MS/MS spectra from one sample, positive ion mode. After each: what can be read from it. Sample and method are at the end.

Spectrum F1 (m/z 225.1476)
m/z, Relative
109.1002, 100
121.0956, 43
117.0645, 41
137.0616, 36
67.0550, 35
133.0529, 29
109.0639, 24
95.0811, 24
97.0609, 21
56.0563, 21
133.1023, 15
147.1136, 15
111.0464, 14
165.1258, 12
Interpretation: The ion is C13H21O3+. A better scan would help confirm this. Much of the strong signal is not assigned to this ion. tR 1160 s.

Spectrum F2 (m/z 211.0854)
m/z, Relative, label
211.0867, 100, precursor
79.0528, 33, C6H7+
193.0762, 29, C13H9N2+ (H2O lost)
81.0698, 11, 
168.0817, 7, C12H10N+ (HNCO lost)
169.0760, 7, C11H9N2+ (C2H2O lost)
127.0328, 5, 
Interpretation: Best ion formula, uncertain: C13H11N2O+. tR 1178 s.

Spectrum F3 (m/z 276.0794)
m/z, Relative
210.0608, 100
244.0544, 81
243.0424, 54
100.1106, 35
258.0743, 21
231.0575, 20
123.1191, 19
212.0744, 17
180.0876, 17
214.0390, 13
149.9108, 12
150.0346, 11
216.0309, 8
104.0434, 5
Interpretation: Best ion formula, uncertain: C13H14N3O2S+. tR 1074 s.

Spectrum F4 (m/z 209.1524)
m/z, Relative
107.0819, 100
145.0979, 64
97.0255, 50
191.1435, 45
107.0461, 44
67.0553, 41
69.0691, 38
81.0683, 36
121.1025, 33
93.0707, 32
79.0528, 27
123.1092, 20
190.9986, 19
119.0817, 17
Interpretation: Best ion formula, uncertain: C13H21O2+. Much of the strong signal is not assigned to this ion. tR 1141 s.

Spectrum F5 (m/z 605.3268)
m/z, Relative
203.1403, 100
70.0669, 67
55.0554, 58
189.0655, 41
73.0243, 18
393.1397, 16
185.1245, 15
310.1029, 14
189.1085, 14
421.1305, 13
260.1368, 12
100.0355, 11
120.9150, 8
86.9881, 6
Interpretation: Small ions: 70.0669 C4H8N+, 55.0554 C4H7+. tR 1040 s.

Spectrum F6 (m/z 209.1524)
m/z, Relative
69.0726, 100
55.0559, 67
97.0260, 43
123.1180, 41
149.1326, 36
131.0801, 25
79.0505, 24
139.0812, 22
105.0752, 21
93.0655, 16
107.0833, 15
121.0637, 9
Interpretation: The ion is C13H21O2+. A better scan would help confirm this. Much of the strong signal is not assigned to this ion. tR 1102 s.

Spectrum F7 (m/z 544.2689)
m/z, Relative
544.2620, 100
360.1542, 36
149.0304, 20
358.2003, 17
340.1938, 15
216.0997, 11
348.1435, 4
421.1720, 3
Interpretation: Candidate ion formulas, none certain: C26H43NO9P+ (100% of fragment height). tR 1163 s.

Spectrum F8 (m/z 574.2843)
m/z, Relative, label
159.0643, 100, C7H11O4+
216.1214, 72, C10H18NO4+
115.0406, 41, C5H7O3+
123.1180, 38, C9H15+
246.1463, 34, 
160.0587, 26, C6H10NO4+
223.1053, 21, 
357.0886, 18, 
99.0362, 18, 
503.2029, 16, 
142.0457, 15, 
360.1551, 11, 
380.4682, 10, 
245.0022, 4, 
Interpretation: Best ion formula, uncertain: C27H44NO12+. A better scan would help confirm this. tR 1035 s.

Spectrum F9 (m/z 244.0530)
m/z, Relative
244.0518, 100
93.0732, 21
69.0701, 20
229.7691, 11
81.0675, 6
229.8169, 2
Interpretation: Best ion formula, uncertain: C12H10N3OS+. Possibly formed in the source. tR 1116 s.

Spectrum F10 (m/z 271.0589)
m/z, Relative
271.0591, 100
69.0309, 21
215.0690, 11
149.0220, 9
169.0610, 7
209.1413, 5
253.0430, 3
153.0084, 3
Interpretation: Best ion formula, uncertain: C15H11O5+. A better scan would help confirm this. tR 1149 s.

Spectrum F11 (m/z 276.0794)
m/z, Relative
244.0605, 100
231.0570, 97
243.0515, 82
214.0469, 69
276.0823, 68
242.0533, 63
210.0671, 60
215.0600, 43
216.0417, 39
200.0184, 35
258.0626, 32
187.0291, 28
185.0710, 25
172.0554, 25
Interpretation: Best ion formula, uncertain: C13H14N3O2S+. A better scan would help confirm this. Much of the strong signal is not assigned to this ion. tR 1035 s.

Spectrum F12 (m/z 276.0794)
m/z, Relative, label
276.0789, 100, precursor
244.0545, 96, C12H10N3OS+ (CH4O lost)
135.1151, 26, 
228.0744, 13, C12H10N3O2+ (CH4S lost)
273.2398, 9, 
215.0404, 7, 
229.0282, 3, 
Interpretation: [M+H]+ of C13H13N3O2S, probably Collismycin A, COc1cc(-c2ccccn2)nc(C=NO)c1SC. tR 1126 s.
Ranked candidates for C13H13N3O2S [M+H]+: Collismycin A, COc1cc(-c2ccccn2)nc(C=NO)c1SC, p=0.76; none of these, p=0.24

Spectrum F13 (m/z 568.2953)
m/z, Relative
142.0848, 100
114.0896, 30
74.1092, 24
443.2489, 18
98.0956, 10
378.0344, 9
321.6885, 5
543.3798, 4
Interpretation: Small ions: 98.0956 C6H12N+. Candidate ion formulas, none certain: C25H46NO13+ (65% of fragment height). tR 1049 s.

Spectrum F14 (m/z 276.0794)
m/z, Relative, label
244.0514, 100, C12H10N3OS+ (CH4O lost)
198.0543, 13, C12H8NO2+ (CH6N2S lost)
276.0827, 12, precursor
175.0204, 8, C10H7OS+
229.0354, 8, 
217.0387, 7, 
210.0679, 3, 
182.0693, 3, 
212.0652, 2, 
Interpretation: [M+H]+ of C13H13N3O2S, probably Collismycin A, COc1cc(-c2ccccn2)nc(C=NO)c1SC. tR 1178 s.
Ranked candidates for C13H13N3O2S [M+H]+: Collismycin A, COc1cc(-c2ccccn2)nc(C=NO)c1SC, p=0.85; none of these, p=0.15

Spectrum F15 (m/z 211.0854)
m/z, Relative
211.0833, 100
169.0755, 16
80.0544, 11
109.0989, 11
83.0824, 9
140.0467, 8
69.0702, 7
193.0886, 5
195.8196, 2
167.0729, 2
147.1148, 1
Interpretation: Neutral losses: C2H2O to 169.0755. Small ions: 69.0702 C5H9+. tR 1175 s.

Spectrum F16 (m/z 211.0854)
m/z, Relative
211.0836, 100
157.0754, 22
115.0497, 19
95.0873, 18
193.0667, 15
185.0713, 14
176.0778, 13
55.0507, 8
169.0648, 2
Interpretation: Best ion formula, uncertain: C13H11N2O+. A better scan would help confirm this. tR 1164 s.

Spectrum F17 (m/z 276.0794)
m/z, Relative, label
276.0797, 100, precursor
244.0509, 88, C12H10N3OS+ (CH4O lost)
202.0752, 19, 
231.0656, 18, 
258.0467, 17, 
229.0084, 9, 
210.0641, 9, C12H8N3O+ (CH6OS lost)
216.0243, 6, 
243.0331, 4, 
Interpretation: [M+H]+ of C13H13N3O2S, probably Collismycin A, COc1cc(-c2ccccn2)nc(C=NO)c1SC. tR 1090 s.
Ranked candidates for C13H13N3O2S [M+H]+: Collismycin A, COc1cc(-c2ccccn2)nc(C=NO)c1SC, p=0.76; none of these, p=0.24

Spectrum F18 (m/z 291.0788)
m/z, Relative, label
231.0595, 100, C12H11N2OS+ (C2H4O2 lost)
216.0318, 91, 
259.0599, 21, 
190.0320, 17, C10H8NOS+
142.0514, 13, C6H8NO3+
184.0636, 11, 
170.0831, 10, 
187.0295, 10, 
176.0515, 8, C10H10NS+
207.0139, 3, 
117.0536, 3, 
203.0954, 2, 
217.0513, 2, 
175.1133, 2, 
Interpretation: Likely formula C14H14N2O3S ([M+H]+, ion C14H15N2O3S+). A better scan would help confirm this. tR 1117 s.

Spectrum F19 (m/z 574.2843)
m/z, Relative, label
159.0687, 100, 
216.1207, 37, C10H18NO4+
279.1076, 35, C11H19O8+
283.0668, 26, C9H15O10+
203.2173, 18, 
279.8741, 16, 
84.0762, 16, 
341.0858, 12, C15H17O9+
211.9894, 11, 
280.9755, 10, C7H5O12+
219.2311, 7, 
279.1659, 5, 
461.1653, 5, C20H29O12+
Interpretation: Best ion formula, uncertain: C27H44NO12+. A better scan would help confirm this. tR 1061 s.

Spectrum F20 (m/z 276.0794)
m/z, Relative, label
244.0517, 100, C12H10N3OS+ (CH4O lost)
181.0732, 34, 
258.0656, 27, 
210.0564, 23, 
174.0747, 13, 
227.1327, 12, 
226.0385, 12, 
231.0534, 11, 
202.1091, 9, 
215.0424, 7, 
258.3020, 7, 
245.0674, 6, 
210.7810, 4, 
244.8124, 4, 
Interpretation: [M+H]+ of C13H13N3O2S, probably Collismycin A, COc1cc(-c2ccccn2)nc(C=NO)c1SC. tR 1050 s.
Ranked candidates for C13H13N3O2S [M+H]+: Collismycin A, COc1cc(-c2ccccn2)nc(C=NO)c1SC, p=0.81; none of these, p=0.19

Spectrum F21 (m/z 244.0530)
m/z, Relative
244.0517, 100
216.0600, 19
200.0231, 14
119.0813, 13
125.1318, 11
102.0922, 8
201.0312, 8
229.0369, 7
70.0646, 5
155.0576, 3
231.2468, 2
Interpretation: Unassigned. tR 1102 s.

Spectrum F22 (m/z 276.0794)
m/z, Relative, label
244.0530, 100, C12H10N3OS+ (CH4O lost)
212.0757, 90, 
276.0771, 79, precursor
186.0772, 45, 
216.0355, 35, 
210.0620, 32, 
226.0380, 22, 
258.0189, 21, 
258.0703, 20, C13H12N3OS+ (H2O lost)
214.0389, 19, 
198.0787, 13, 
242.0436, 13, 
232.0731, 12, 
257.8101, 10, 
Interpretation: [M+H]+ of C13H13N3O2S, probably Collismycin A, COc1cc(-c2ccccn2)nc(C=NO)c1SC. tR 1061 s.
Ranked candidates for C13H13N3O2S [M+H]+: Collismycin A, COc1cc(-c2ccccn2)nc(C=NO)c1SC, p=0.81; none of these, p=0.19

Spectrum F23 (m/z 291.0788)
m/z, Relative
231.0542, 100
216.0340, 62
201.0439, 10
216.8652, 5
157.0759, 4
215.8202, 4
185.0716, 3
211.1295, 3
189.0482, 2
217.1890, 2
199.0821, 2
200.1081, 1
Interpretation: Candidate ion formulas, none certain: C15H16O4P+ (73% of fragment height); C16H16ClO3+ (73% of fragment height). If right, neutral C15H15O4P, [M+H]+. tR 1142 s.

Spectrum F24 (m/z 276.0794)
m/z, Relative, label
244.0555, 100, C12H10N3OS+ (CH4O lost)
276.0781, 55, precursor
145.0961, 10, 
210.0642, 8, C12H8N3O+ (CH6OS lost)
258.0580, 5, 
258.7563, 3, 
231.0632, 3, 
231.9019, 3, 
Interpretation: Tentatively Collismycin A, COc1cc(-c2ccccn2)nc(C=NO)c1SC (C13H13N3O2S, [M+H]+). Likely class: Pyridines and derivatives. tR 1164 s.
Ranked candidates for C13H13N3O2S [M+H]+: Collismycin A, COc1cc(-c2ccccn2)nc(C=NO)c1SC, p=0.67; none of these, p=0.33

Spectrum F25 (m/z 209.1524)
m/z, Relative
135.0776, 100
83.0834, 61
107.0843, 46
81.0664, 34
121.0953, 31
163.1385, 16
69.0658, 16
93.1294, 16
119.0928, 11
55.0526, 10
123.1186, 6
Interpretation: Best ion formula, uncertain: C13H21O2+. A better scan would help confirm this. Much of the strong signal is not assigned to this ion. tR 1113 s.

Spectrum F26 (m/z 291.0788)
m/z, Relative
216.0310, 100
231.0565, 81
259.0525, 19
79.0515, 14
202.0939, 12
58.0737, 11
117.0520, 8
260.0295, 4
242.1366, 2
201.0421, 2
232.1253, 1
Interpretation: Neutral losses: CH4O to 259.0525, C2H4O2 to 231.0565. tR 1104 s.

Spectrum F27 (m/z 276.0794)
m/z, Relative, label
276.0792, 100, precursor
258.0637, 69, 
212.0811, 49, C12H10N3O+ (CH4OS lost)
244.0512, 46, C12H10N3OS+ (CH4O lost)
231.0500, 24, 
175.0089, 15, 
214.0410, 13, C11H8N3S+ (C2H6O2 lost)
217.0520, 10, 
197.0510, 8, 
216.0365, 7, 
98.9916, 6, C4H3OS+
242.0423, 5, 
229.0284, 5, 
210.0569, 3, 
Interpretation: Best ion formula, uncertain: C13H14N3O2S+. tR 1063 s.

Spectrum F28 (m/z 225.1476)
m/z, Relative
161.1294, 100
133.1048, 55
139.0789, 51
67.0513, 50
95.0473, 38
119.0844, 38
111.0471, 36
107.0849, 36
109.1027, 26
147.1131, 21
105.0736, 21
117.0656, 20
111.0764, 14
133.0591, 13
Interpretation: The ion is C13H21O3+. A better scan would help confirm this. Much of the strong signal is not assigned to this ion. tR 1158 s.

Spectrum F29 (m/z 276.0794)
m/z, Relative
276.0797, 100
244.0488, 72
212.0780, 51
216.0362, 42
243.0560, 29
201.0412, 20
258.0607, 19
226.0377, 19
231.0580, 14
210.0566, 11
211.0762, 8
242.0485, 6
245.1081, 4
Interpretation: Best ion formula, uncertain: C13H14N3O2S+. Much of the strong signal is not assigned to this ion. tR 1076 s.

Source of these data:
Sample origin: Nocardia sp.
Mass spectrometer: 6530A Q-TOF LC/MS
Preparation in this study: Bacterial extracts at 300 ng/uL, 2 uL injection, reverse phase C18 LC, positive electrospray ionization on an Agilent 6530A Q-TOF.
Strain: CC216A
Latitude and longitude as deposited: 26.59 N, 102.03 W
Data set: Mexican Actinobacterial Isolates
